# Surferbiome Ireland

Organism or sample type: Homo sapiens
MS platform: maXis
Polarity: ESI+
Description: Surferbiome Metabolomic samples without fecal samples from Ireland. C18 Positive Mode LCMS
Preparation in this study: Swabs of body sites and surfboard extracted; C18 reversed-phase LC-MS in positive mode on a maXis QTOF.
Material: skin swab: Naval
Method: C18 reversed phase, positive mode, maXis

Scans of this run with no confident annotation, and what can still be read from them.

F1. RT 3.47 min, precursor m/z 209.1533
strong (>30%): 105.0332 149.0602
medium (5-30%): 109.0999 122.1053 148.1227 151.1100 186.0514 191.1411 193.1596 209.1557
Best ion formula, uncertain: C13H21O2+. Much of the strong signal is not assigned to this ion.

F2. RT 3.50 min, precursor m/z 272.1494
strong (>30%): 149.0598 [C9H9O2+]
medium (5-30%): 150.0616 255.1237 [C13H19O5+]
weak (<5%): 110.1059 133.0884 169.0861 226.1815 255.1563 256.1257 272.1521 [C13H22NO5+ (precursor)]
Ion formula C13H22NO5+; adduct and structure open. A better scan would help confirm this.
Structure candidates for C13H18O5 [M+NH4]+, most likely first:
2-[2-(2-hydroxyethoxy)ethoxy]ethyl benzoate, O=C(OCCOCCOCCO)c1ccccc1, p=0.15
other, p=0.85

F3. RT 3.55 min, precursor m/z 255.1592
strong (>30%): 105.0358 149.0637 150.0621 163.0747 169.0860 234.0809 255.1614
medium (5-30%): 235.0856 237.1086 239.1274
Best ion formula, uncertain: C14H23O4+. Another ion of the same compound would help confirm this. Much of the strong signal is not assigned to this ion.

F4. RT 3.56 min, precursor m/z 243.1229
strong (>30%): 133.1006 [C10H13+] 225.1120 [C12H17O4+] 243.1229 [C12H19O5+ (precursor)]
medium (5-30%): 99.0070 [C4H3O3+] 155.1052 161.0961 [C11H13O+] 179.1054 189.0906 [C12H13O2+] 197.1155 207.1020 [C12H15O3+]
Ion C12H19O5+, likely [M+H]+ of C12H18O5; structure open.

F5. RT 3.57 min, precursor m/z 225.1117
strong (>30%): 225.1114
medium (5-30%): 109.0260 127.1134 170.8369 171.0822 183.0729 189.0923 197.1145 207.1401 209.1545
Best ion formula, uncertain: C12H17O4+. A better scan would help confirm this.

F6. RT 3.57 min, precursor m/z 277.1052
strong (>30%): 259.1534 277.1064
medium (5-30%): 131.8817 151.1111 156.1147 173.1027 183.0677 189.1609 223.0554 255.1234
Best ion formula, uncertain: C13H18NaO5+. Another ion of the same compound would help confirm this. Much of the strong signal is not assigned to this ion.

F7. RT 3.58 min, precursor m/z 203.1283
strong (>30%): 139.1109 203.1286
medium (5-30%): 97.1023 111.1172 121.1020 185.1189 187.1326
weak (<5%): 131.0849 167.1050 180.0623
Ion formula C10H19O4+; adduct and structure open. A better scan would help confirm this.

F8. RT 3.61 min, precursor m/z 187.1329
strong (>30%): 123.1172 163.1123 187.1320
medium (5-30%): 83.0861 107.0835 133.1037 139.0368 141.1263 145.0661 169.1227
Ion C10H19O3+, likely [M+H]+ of C10H18O3; structure open.

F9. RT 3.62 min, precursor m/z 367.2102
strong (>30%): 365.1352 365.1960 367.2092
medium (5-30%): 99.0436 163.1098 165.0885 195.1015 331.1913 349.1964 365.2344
Best ion formula, uncertain: C20H31O6+. This spectrum alone may not be enough to confirm it.

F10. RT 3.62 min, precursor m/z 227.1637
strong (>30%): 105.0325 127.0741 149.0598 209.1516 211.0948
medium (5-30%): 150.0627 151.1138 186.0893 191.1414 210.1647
Best ion formula, uncertain: C13H23O3+. A better scan would help confirm this. Much of the strong signal is not assigned to this ion.

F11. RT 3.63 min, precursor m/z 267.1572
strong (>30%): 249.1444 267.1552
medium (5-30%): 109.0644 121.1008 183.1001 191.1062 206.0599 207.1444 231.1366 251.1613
Best ion formula, uncertain: C13H24NaO4+. A better scan would help confirm this.

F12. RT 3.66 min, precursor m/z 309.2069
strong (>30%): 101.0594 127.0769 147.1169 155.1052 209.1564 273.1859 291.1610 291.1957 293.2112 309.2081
Best ion formula, uncertain: C18H29O4+. A better scan would help confirm this.

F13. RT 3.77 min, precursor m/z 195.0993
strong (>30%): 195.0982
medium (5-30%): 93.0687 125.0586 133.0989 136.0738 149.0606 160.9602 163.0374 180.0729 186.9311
Best ion formula, uncertain: C9H16NaO3+. A better scan would help confirm this.

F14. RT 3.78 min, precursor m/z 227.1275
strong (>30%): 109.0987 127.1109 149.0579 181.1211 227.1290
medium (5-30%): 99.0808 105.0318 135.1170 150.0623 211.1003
Best ion formula, uncertain: C12H19O4+.

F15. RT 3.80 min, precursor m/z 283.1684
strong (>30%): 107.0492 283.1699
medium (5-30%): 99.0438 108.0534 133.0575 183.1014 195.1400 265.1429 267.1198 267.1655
Best ion formula, uncertain: C19H23O2+. A better scan would help confirm this. Much of the strong signal is not assigned to this ion.
